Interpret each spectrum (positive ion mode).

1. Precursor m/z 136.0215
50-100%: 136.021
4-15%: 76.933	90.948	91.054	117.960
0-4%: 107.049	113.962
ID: Likely inorganic or metal-containing ion. (p = 0.80). Elutes at 6 s.

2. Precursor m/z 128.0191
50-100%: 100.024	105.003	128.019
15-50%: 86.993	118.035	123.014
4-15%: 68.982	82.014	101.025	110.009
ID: Probably not a sample metabolite as such: magnesium adduct ion, MgC3H6NO3+. (p = 0.73). Elutes at 13 s.

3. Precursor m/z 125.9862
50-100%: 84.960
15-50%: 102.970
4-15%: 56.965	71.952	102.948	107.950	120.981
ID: Likely inorganic or metal-containing ion. (p = 0.80). Elutes at 3 s.

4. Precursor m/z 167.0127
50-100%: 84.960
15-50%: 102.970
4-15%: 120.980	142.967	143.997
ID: Likely inorganic or metal-containing ion. (p = 0.80). Elutes at 9 s.

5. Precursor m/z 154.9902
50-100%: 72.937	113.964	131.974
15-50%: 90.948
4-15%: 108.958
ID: Likely inorganic or metal-containing ion. (p = 0.80). Elutes at 8 s.

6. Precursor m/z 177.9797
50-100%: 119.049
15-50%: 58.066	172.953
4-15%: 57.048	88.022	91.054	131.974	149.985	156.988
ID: Neutral losses: CO to 149.985, CH2O2 to 131.974. Elutes at 12 s.

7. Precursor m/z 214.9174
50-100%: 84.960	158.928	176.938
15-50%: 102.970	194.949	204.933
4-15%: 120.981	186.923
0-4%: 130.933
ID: Likely inorganic or metal-containing ion. (p = 0.80). Elutes at 13 s.

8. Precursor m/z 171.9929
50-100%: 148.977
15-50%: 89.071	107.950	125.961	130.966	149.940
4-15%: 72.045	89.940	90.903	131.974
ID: Likely inorganic or metal-containing ion. (p = 0.80). Elutes at 4 s.

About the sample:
Organism or sample type: Homo sapiens
MS platform: Q Exactive
Sampling clock time: 8:05
Material: blood plasma
Time: Visit2
Method: C18 positive mode Q Exactive
Extract: methanol-water (4:1)
Clinical group: healthy baseline
Title: ONR Primary - Human-Plasma
